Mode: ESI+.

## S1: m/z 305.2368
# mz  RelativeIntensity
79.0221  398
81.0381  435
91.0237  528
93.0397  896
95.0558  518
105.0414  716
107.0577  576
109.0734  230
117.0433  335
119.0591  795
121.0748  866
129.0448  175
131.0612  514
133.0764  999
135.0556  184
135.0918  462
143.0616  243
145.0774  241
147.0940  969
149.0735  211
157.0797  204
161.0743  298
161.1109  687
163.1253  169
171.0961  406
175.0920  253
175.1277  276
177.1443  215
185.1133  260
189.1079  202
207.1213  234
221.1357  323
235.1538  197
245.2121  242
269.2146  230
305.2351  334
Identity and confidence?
Neutral losses: 2 H2O to 269.2146. RT 4.6 min.

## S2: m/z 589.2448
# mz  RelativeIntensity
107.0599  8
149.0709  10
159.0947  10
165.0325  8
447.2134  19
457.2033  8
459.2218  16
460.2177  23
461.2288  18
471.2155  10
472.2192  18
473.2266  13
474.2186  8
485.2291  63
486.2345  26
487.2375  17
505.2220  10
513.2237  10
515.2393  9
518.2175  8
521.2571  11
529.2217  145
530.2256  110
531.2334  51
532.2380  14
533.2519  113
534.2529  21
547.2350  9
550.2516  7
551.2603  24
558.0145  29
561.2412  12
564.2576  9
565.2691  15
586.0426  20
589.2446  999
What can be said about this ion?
Neutral losses: C2H4O2 to 529.2217. Low-mass fragments fit 107.0599 C6H7N2+. RT 4.8 min.

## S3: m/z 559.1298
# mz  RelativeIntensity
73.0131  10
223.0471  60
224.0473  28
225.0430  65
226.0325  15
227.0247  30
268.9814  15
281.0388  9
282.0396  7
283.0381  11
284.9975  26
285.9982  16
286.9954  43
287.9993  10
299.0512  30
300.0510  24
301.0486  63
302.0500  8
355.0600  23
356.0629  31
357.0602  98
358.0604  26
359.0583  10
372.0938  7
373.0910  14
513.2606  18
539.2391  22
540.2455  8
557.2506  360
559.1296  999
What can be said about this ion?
Tentative composition C26H25ClN6NaO3S+. A better scan would help confirm this. RT 5.1 min.

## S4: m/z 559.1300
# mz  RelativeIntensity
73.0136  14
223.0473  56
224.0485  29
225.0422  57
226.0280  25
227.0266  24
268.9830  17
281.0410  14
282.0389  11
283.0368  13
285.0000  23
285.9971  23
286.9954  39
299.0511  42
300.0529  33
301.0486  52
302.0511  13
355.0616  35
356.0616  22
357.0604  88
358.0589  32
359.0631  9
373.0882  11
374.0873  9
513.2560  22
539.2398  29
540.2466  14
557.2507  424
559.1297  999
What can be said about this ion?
Tentative composition C26H25ClN6NaO3S+. A better scan would help confirm this. RT 5.1 min.

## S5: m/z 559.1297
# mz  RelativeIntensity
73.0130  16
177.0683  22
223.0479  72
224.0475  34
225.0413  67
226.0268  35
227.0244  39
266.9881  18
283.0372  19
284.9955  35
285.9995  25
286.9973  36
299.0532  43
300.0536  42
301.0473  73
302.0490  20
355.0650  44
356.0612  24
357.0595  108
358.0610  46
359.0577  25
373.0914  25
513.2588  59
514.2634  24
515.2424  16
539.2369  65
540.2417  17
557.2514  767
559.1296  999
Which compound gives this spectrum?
Tentative composition C26H25ClN6NaO3S+. A better scan would help confirm this. RT 5.1 min.

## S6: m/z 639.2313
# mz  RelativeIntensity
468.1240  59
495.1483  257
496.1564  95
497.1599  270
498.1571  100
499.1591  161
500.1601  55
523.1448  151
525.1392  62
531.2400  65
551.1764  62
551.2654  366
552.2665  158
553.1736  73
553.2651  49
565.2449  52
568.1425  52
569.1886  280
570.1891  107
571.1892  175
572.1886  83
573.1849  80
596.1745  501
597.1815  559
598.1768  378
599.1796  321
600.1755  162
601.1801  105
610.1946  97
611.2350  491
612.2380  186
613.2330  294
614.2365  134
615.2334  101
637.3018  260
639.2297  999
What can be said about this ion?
Neutral losses: CO to 611.2350, C3H6 to 597.1815. RT 5.1 min.

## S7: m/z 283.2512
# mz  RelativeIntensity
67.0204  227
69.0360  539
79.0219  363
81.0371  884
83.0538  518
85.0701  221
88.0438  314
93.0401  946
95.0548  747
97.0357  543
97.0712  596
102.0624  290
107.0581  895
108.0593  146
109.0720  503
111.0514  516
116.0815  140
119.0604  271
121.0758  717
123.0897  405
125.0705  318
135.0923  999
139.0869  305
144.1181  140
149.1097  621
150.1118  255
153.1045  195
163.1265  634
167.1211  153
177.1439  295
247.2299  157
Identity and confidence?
Neutral losses: 2 H2O to 247.2299. Low-mass fragments fit 139.0869 C7H11N2O+. RT 5.2 min.

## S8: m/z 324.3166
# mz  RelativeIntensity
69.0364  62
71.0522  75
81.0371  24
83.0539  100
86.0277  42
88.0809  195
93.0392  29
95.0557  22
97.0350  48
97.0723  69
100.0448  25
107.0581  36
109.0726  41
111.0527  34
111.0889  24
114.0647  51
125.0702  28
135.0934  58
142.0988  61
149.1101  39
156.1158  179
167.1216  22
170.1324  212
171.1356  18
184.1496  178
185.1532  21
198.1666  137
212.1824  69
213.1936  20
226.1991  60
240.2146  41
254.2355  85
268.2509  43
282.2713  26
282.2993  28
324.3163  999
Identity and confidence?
Unassigned. RT 5.2 min.

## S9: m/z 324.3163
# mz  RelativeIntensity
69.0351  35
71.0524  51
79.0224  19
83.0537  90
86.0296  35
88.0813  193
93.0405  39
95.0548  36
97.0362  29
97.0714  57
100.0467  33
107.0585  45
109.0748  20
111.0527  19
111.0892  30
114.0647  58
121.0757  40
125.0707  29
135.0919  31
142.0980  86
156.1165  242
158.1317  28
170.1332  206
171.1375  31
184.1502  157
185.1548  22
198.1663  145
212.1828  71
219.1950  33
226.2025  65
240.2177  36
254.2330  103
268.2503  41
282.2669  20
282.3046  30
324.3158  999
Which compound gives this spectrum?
Neutral losses: C2H2O to 282.3046. Low-mass fragments fit 121.0757 C7H9N2+. RT 5.2 min.

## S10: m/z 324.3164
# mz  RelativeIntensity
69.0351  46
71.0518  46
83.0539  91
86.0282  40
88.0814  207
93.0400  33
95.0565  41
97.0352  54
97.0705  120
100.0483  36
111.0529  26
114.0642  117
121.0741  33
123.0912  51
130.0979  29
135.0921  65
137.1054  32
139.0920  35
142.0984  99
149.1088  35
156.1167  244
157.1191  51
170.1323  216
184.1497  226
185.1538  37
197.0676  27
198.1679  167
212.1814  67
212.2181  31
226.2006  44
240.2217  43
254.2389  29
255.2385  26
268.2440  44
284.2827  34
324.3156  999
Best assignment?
Low-mass fragments fit 123.0912 C7H11N2+. RT 5.2 min.

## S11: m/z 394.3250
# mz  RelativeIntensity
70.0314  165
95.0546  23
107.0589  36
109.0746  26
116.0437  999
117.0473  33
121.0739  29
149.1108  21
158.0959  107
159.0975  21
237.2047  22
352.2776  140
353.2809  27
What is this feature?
Neutral losses: C3H6 to 352.2776. Low-mass fragments fit 158.0959 C11H12N+. RT 5.3 min.

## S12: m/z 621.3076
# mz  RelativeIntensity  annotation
331.9433  20
393.9643  38
413.9711  23
415.9666  22
455.9824  29
475.9902  37
477.9862  61
517.2573  22
533.2534  59  C33H33N4O3+ (C4H8O2 lost)
534.2574  24
535.2688  999  C33H35N4O3+ (C4H6O2 lost)
536.2719  360
537.2747  71
540.0042  151
545.2538  71  C34H33N4O3+ (C3H8O2 lost)
558.0148  51
573.2490  23
605.2756  48  C36H37N4O5+ (CH4 lost)
621.3074  661  C37H41N4O5+ (precursor)
What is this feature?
Tentative composition C37H41N4O5+. This ion alone may not settle the call. RT 5.4 min.

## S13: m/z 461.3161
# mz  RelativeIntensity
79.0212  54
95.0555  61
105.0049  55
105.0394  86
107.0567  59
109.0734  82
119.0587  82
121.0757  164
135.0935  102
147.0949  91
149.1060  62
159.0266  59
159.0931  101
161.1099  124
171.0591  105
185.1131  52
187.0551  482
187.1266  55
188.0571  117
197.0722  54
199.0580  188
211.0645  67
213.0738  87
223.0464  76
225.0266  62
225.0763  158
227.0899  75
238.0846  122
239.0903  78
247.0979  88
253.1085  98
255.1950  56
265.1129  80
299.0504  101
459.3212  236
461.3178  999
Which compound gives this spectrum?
Low-mass fragments fit 121.0757 C7H9N2+. RT 5.4 min.

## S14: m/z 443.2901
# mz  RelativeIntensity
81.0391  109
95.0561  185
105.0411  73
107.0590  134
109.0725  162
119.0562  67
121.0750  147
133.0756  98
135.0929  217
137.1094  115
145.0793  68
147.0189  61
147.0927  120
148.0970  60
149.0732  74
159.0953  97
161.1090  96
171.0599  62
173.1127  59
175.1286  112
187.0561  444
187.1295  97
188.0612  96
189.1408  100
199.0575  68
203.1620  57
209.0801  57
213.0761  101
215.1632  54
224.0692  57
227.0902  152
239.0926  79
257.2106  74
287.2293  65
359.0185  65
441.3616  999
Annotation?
Low-mass fragments fit 133.0756 C8H9N2+. RT 5.5 min.

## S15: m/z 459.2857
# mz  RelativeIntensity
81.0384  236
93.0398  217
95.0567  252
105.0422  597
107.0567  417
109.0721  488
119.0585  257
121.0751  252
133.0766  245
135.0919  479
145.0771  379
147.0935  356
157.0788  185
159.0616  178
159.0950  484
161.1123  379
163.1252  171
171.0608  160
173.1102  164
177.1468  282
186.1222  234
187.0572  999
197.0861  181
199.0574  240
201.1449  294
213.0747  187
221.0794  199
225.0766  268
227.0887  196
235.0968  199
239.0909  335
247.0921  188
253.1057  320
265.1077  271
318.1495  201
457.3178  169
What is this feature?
Low-mass fragments fit 135.0919 C8H11N2+, 133.0766 C8H9N2+. RT 5.5 min.

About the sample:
Organism: Moorena sp.
MS platform: impact HD
Material: cyanobacterial biomass
Extract: dichloromethane-methanol (2:1)
Latitude and longitude as deposited: 14.28 S, 170.64 W
Setting: American Samoa
Title: Moorena bouillonii extracts
